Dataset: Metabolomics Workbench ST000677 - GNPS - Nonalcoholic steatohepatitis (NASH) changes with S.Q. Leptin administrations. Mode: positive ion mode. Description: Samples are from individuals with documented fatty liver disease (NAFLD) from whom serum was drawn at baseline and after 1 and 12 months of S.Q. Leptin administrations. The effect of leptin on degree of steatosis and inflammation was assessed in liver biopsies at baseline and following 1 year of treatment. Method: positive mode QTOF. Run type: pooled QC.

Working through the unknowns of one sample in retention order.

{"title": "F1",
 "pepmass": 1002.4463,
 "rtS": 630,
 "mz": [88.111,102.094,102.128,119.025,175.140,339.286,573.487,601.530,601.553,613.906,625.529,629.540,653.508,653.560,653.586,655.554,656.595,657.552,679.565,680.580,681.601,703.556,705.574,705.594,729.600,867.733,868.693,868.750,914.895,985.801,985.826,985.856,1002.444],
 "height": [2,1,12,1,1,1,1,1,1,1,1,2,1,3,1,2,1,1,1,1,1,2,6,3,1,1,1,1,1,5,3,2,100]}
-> Fragments with one fitting formula: 102.128 C6H16N+, 88.111 C5H14N+. Formula: undetermined. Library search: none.

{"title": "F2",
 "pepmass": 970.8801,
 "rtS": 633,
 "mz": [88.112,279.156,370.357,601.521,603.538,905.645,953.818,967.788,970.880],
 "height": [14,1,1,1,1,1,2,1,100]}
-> Tentative composition C62H116NO6+.
Peak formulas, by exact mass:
  970.880 C62H116NO6+ precursor
  603.538 C39H71O4+

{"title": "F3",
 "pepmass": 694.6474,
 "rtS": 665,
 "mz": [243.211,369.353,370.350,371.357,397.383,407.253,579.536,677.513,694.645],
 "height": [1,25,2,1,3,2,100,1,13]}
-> Tentative composition C47H84NO2+. Class: Steroids and steroid derivatives.
Peak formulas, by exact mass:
  694.645 C47H84NO2+ precursor
  579.536 C40H69NO+•
  369.353 C27H45+

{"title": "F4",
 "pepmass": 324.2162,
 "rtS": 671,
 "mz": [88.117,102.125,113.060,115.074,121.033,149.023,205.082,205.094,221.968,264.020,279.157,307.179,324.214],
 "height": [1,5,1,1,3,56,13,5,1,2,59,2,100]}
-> Precursor loses C2H7N to 279.157. Tentative formulas, best first: C18H30NO4+ (score 0.40, explains 59%). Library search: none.

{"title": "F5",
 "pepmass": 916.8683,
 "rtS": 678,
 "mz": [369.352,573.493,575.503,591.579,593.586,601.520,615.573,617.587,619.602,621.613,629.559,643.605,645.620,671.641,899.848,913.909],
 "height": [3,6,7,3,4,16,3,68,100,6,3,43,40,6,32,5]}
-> Tentative composition C59H114NO5+.
Peak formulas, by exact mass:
  645.620 C43H81O3+
  643.605 C43H79O3+
  619.602 C41H79O3+
  617.587 C41H77O3+
  593.586 C39H77O3+
  575.503 C37H67O4+

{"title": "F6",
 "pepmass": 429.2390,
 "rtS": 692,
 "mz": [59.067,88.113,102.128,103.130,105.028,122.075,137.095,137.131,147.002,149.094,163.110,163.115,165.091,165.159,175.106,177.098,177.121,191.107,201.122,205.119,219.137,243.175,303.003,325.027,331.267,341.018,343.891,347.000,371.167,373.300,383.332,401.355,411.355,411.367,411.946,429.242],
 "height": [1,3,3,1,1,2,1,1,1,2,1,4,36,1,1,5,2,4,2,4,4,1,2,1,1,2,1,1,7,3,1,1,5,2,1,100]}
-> Fragments with one fitting formula: 102.128 C6H16N+, 88.113 C5H14N+. Formula: undetermined. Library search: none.
